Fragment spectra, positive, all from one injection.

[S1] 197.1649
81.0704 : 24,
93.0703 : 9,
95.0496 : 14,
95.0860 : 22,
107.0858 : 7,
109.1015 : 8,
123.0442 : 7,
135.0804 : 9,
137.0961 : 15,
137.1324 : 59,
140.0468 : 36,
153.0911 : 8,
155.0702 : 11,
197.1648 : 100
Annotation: Ion C11H21N2O+, likely [M+H]+ of C11H20N2O; structure open. tR 2.3 min.
Assigned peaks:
- 197.1648 C11H21N2O+ precursor
- 137.1324 C10H17+
- 137.0961 C9H13O+
- 109.1015 C8H13+
- 107.0858 C8H11+
- 95.0860 C7H11+
- 95.0496 C6H7O+
- 93.0703 C7H9+
- 81.0704 C6H9+

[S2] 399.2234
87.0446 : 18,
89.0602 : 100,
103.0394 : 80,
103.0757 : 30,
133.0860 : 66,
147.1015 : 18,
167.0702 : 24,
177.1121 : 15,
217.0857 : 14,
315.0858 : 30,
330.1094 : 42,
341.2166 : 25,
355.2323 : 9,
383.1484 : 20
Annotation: Ion C17H35O10+, likely [M+H]+ of C17H34O10; structure open. This scan alone may not settle the call. tR 2.3 min.
Assigned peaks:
- 355.2323 C16H35O8+
- 341.2166 C15H33O8+
- 217.0857 C13H13O3+
- 167.0702 C9H11O3+
- 147.1015 C7H15O3+
- 103.0757 C5H11O2+
- 103.0394 C4H7O3+
- 89.0602 C4H9O2+
- 87.0446 C4H7O2+
Ranked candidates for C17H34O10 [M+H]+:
- O=COCCOCCOCCOCCOCCOCCOCCOCCO (in silico) 13%
- O=C(O)CCOCCOCCOCCOCCOCCOCCOCCO 7%
- something else 80%

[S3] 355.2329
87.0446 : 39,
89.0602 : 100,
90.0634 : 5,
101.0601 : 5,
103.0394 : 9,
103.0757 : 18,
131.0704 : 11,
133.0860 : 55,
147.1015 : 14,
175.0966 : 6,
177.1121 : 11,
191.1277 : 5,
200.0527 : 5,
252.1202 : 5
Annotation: Ion C16H35O8+, likely [M+H]+ of C16H34O8; structure open. Class: Organooxygen compounds. This scan alone may not settle the call. tR 2.3 min.
Assigned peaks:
- 191.1277 C9H19O4+
- 175.0966 C8H15O4+
- 147.1015 C7H15O3+
- 103.0757 C5H11O2+
- 103.0394 C4H7O3+
- 101.0601 C5H9O2+
- 89.0602 C4H9O2+
- 87.0446 C4H7O2+
Ranked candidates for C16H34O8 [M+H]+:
- CCC(CO)(COCCOCCO)COCCOCCOCCO (in silico) 12%
- something else 88%

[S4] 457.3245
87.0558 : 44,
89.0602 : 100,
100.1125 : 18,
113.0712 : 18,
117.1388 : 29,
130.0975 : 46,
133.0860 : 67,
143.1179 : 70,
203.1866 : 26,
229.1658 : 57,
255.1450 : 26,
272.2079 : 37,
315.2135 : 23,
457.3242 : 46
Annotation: Possibly a dimer of the ion at 229.1658. Low-mass fragments fit 130.0975 C5H12N3O+, 117.1388 C6H17N2+, 113.0712 C5H9N2O+, 100.1125 C6H14N+, 89.0602 C4H9O2+, 87.0558 C3H7N2O+. Commonly read as 89.0602 (polyethylene glycol unit), though other structures fit. tR 2.3 min.

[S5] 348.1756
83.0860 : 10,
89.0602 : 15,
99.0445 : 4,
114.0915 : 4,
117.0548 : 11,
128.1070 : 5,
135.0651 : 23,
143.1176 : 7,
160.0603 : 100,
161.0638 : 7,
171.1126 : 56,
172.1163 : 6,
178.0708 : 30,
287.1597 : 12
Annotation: Best ion formula, uncertain: C14H26N3O7+. This spectrum alone may not be enough to confirm it. tR 2.3 min.
Assigned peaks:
- 287.1597 C13H23N2O5+
- 178.0708 C6H12NO5+
- 171.1126 C8H15N2O2+
- 160.0603 C6H10NO4+
- 143.1176 C7H15N2O+
- 135.0651 C5H11O4+
- 128.1070 C7H14NO+
- 117.0548 C5H9O3+
- 89.0602 C4H9O2+
- 83.0860 C6H11+

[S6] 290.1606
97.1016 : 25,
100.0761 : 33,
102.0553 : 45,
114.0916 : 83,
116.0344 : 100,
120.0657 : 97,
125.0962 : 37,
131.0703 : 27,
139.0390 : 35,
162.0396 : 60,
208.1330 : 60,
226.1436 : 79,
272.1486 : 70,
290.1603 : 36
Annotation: Best ion formula, uncertain: C13H24NO6+. tR 2.4 min.
Assigned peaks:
- 290.1603 C13H24NO6+ precursor
- 226.1436 C12H20NO3+
- 208.1330 C12H18NO2+
- 162.0396 C5H8NO5+
- 139.0390 C7H7O3+
- 125.0962 C8H13O+
- 120.0657 C4H10NO3+
- 116.0344 C4H6NO3+
- 114.0916 C6H12NO+
- 102.0553 C4H8NO2+
- 100.0761 C5H10NO+
- 97.1016 C7H13+

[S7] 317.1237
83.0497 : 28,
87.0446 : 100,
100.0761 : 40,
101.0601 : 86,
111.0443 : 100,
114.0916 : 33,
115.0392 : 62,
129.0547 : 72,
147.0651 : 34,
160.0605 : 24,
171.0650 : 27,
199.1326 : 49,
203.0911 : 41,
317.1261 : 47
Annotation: Low-mass fragments fit 129.0547 C6H9O3+, 115.0392 C5H7O3+, 114.0916 C6H12NO+, 111.0443 C6H7O2+, 101.0601 C5H9O2+, 100.0761 C5H10NO+, 87.0446 C4H7O2+, 83.0497 C5H7O+. Tentative formulas, best first: C15H17N4O4+ (score 0.10, explains 100%). tR 2.4 min.

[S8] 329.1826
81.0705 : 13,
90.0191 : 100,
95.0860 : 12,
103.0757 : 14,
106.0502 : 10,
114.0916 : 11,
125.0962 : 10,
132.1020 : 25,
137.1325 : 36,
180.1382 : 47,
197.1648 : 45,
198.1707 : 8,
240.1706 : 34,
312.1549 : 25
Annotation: Tentative formulas, best first: C14H25N4O5+ (score 0.78, explains 94%). The first would be C14H24N4O5 as [M+H]+. If C14H25N4O5+: fragment formulas: 312.1549 C14H22N3O5+, 240.1706 C12H22N3O2+, 197.1648 C11H21N2O+, 180.1382 C11H18NO+, 137.1325 C10H17+, 132.1020 C6H14NO2+, 125.0962 C8H13O+, 114.0916 C6H12NO+, 106.0502 C3H8NO3+, 103.0757 C5H11O2+, 95.0860 C7H11+, 90.0191 C2H4NO3+, 81.0705 C6H9+. tR 2.4 min.

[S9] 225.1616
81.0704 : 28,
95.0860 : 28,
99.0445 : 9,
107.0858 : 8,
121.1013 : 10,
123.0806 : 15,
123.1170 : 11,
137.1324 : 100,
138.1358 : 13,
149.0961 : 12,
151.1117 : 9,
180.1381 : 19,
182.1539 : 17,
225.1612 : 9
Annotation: Low-mass fragments fit 137.1324 C10H17+, 123.1170 C9H15+, 123.0806 C8H11O+, 121.1013 C9H13+, 107.0858 C8H11+, 99.0445 C5H7O2+, 95.0860 C7H11+, 81.0704 C6H9+. tR 2.4 min.

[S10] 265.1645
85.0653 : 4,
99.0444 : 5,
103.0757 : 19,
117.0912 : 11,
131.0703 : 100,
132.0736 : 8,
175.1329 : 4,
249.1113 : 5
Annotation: Best ion formula, uncertain: C12H25O6+. tR 2.4 min.
Assigned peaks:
- 117.0912 C6H13O2+
- 103.0757 C5H11O2+
- 99.0444 C5H7O2+
- 85.0653 C5H9O+
Ranked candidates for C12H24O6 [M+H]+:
- CC(O)COC(C)COC(C)COC(C)C(=O)O (in silico) 9%
- 2-[2-(2-hydroxypropoxy)propoxy]propyl 2-hydroxypropanoate, CC(O)COC(C)COC(C)COC(=O)C(C)O 7%
- 18-Crown-6, C1COCCOCCOCCOCCOCCO1 3%
- something else 81%

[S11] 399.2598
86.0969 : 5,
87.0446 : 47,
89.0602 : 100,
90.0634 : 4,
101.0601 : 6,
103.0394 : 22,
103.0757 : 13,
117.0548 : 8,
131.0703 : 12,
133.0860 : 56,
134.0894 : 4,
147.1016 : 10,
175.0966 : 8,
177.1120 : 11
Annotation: Ion C18H39O9+, likely [M+H]+ of C18H38O9; structure open. tR 2.5 min.
Assigned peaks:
- 175.0966 C8H15O4+
- 147.1016 C7H15O3+
- 117.0548 C5H9O3+
- 103.0757 C5H11O2+
- 103.0394 C4H7O3+
- 101.0601 C5H9O2+
- 89.0602 C4H9O2+
- 87.0446 C4H7O2+

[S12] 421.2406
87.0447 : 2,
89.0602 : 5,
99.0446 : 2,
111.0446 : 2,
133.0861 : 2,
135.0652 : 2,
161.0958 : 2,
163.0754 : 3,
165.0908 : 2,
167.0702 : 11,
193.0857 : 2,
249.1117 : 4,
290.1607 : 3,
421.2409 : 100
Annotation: Low-mass fragments fit 111.0446 C6H7O2+, 99.0446 C5H7O2+, 89.0602 C4H9O2+, 87.0447 C4H7O2+. Commonly read as 89.0602 (polyethylene glycol unit), though other structures fit. tR 2.5 min.

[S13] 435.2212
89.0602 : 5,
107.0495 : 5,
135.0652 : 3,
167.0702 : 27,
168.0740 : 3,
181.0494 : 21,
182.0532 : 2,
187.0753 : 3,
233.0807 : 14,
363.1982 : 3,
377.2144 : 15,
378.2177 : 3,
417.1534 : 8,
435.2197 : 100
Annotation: [M+Na]+ of C18H36O10; best candidate, uncertain: CCOC(=O)COCCOCCOCCOCCOCCOCCOCCO. This ion alone may not settle the call. tR 2.5 min.
Assigned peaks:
- 435.2197 C18H36NaO10+ precursor
- 377.2144 C16H34NaO8+
- 363.1982 C15H32NaO8+
- 233.0807 C13H13O4+
- 187.0753 C12H11O2+
- 181.0494 C9H9O4+
- 167.0702 C9H11O3+
- 135.0652 C5H11O4+
- 107.0495 C7H7O+
- 89.0602 C4H9O2+

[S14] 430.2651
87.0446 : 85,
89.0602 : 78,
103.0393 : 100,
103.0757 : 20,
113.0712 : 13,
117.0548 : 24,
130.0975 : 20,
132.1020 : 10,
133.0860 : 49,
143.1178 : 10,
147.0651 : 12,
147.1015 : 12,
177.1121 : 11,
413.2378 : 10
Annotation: [M+NH4]+ of C18H36O10; best candidate, uncertain: CCOC(=O)COCCOCCOCCOCCOCCOCCOCCO. tR 2.5 min.
Assigned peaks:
- 413.2378 C18H37O10+
- 147.1015 C7H15O3+
- 147.0651 C6H11O4+
- 117.0548 C5H9O3+
- 103.0757 C5H11O2+
- 103.0393 C4H7O3+
- 89.0602 C4H9O2+
- 87.0446 C4H7O2+
Ranked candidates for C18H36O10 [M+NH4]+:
- CCOC(=O)COCCOCCOCCOCCOCCOCCOCCO 66%
- COC(=O)CCOCCOCCOCCOCCOCCOCCOCCO 5%
- something else 29%

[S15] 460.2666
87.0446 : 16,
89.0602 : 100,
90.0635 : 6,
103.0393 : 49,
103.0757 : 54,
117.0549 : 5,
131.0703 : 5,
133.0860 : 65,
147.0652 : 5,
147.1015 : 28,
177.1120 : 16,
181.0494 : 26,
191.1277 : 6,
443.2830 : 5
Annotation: Low-mass fragments fit 117.0549 C5H9O3+, 103.0757 C5H11O2+, 103.0393 C4H7O3+, 89.0602 C4H9O2+, 87.0446 C4H7O2+. Commonly read as 89.0602 (polyethylene glycol unit), though other structures fit. Tentative formulas, best first: C19H43NO9P+ (score 0.11, explains 89%). tR 2.5 min.

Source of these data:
Listed for the study as a whole: Homo sapiens, environmental samples
Acquired on: Orbitrap (Q-Exactive)
Study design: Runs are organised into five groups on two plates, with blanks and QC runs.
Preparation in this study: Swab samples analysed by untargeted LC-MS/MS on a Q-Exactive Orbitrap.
Sample: material: swab
MassIVE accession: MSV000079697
